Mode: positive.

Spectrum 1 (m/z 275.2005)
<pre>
- 133.101;10000
- 275.201;2382 C18H27O2+ precursor
- 119.086;1870 C9H11+
- 121.101;1862
- 137.096;1858 C9H13O+
- 201.127;1678 C14H17O+ (loss of C4H10O)
- 95.086;1614 C7H11+
- 173.133;1460 C13H17+
- 257.190;1436 C18H25O+ (loss of H2O)
- 159.117;1310
- 215.143;1288 C15H19O+ (loss of C3H8O)
- 243.138;1259
- 161.096;1122
- 149.096;1092 C10H13O+
</pre>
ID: Composition C18H27O2+; not identified further. This scan alone may not settle the call. Retention time: 9.7 min.

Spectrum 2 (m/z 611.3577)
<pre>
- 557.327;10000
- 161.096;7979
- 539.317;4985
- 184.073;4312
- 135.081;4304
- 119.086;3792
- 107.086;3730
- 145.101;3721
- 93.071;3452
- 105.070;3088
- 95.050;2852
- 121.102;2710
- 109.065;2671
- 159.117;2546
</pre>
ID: Mass differences fit 3 H2O to 557.327. Ranked ion formulas (unconfirmed): C36H51O8+ (91% of fragment height). The first would be C36H50O8 as [M+H]+. Under C36H51O8+: main product ions: 557.327 C36H45O5+, 539.317 C36H43O4+, 135.081 C9H11O+, 119.086 C9H11+, 109.065 C7H9O+, 107.086 C8H11+, 105.070 C8H9+, 95.050 C6H7O+, 93.071 C7H9+. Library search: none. Retention time: 10.1 min.

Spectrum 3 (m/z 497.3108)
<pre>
- 461.252;10000
- 109.102;3723 C8H13+
- 107.086;2356 C8H11+
- 133.101;2074
- 81.070;2072 C6H9+
- 93.070;1781 C7H9+
- 135.081;1609 C9H11O+
- 119.086;1566 C9H11+
- 95.050;1562 C6H7O+
- 121.102;1484
- 95.086;1425 C7H11+
- 159.080;1343 C11H11O+
- 149.096;1307 C10H13O+
- 171.117;1278 C13H15+
</pre>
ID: Composition C27H45O8+; not identified further. Retention time: 9.7 min.

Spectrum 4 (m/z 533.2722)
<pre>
- 533.274;10000 C27H42NaO9+ precursor
- 133.101;2288
- 107.086;2034 C8H11+
- 95.086;1901 C7H11+
- 121.102;1852
- 119.086;1699 C9H11+
- 105.071;1654 C8H9+
- 93.070;1599 C7H9+
- 81.071;1578 C6H9+
- 135.081;1471 C9H11O+
- 109.102;1360 C8H13+
- 145.102;1354
- 109.065;1348 C7H9O+
- 95.050;1238 C6H7O+
</pre>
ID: C27H42NaO9+; most likely C27H42O9 as [M+Na]+. No structure assigned. Another ion of the same compound would help confirm this. Retention time: 9.7 min.

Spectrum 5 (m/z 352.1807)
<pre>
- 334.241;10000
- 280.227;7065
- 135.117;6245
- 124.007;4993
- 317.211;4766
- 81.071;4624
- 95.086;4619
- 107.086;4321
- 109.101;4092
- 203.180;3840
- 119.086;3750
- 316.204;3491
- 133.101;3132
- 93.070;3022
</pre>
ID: Mass differences fit HCl to 316.204. Low-mass fragments fit 135.117 C10H15+, 119.086 C9H11+, 109.101 C8H13+, 107.086 C8H11+, 95.086 C7H11+, 93.070 C7H9+. No confident formula. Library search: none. Retention time: 9.7 min.

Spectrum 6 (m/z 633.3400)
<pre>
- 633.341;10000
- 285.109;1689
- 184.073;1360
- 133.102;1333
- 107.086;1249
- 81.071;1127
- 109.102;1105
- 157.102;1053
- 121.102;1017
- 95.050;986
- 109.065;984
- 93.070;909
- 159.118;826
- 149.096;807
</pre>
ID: Low-mass fragments fit 149.096 C10H13O+, 109.102 C8H13+, 109.065 C7H9O+, 107.086 C8H11+, 95.050 C6H7O+, 93.070 C7H9+. No confident formula. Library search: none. Retention time: 10.1 min.

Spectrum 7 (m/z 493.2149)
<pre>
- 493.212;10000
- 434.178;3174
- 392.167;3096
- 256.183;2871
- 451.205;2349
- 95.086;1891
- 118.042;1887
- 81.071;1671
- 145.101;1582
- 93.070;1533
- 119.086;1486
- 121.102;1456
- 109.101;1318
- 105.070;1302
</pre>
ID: Mass differences fit C2H2O to 451.205. Low-mass fragments fit 119.086 C9H11+, 109.101 C8H13+, 105.070 C8H9+, 95.086 C7H11+, 93.070 C7H9+, 81.071 C6H9+. No confident formula. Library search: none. Retention time: 10.4 min.

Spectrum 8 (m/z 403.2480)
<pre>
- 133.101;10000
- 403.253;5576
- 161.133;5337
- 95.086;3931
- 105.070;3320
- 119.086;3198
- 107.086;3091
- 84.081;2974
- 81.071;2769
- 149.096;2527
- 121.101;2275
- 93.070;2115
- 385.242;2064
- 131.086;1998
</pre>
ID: Low-mass fragments fit 161.133 C12H17+, 149.096 C10H13O+, 131.086 C10H11+, 119.086 C9H11+, 107.086 C8H11+, 105.070 C8H9+, 95.086 C7H11+, 93.070 C7H9+. No confident formula. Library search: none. Retention time: 9.7 min.

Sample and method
Source given for the study: environmental samples
Instrument: Q Exactive
Preparation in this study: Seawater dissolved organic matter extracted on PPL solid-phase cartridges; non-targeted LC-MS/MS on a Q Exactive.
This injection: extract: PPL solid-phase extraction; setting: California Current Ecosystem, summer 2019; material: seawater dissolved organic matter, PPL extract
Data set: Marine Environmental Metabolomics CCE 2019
